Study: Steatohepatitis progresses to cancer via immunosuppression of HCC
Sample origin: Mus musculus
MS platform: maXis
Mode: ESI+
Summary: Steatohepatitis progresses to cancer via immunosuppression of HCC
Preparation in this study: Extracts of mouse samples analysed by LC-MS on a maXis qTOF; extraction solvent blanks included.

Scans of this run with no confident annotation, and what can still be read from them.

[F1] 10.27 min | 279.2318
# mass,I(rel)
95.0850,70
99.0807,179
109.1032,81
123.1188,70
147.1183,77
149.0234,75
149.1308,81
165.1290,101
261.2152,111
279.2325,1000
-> Ion formula C18H31O2+; adduct and structure open.

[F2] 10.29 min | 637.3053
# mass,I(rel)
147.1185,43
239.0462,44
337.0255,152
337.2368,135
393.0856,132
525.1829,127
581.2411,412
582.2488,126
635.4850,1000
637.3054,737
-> Ion formula probably C23H46N6NaO13+. This scan alone may not settle the call.

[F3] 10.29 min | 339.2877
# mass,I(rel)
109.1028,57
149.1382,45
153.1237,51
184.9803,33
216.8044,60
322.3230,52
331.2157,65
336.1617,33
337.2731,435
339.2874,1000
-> Ion formula probably C21H39O3+. This scan alone may not settle the call.
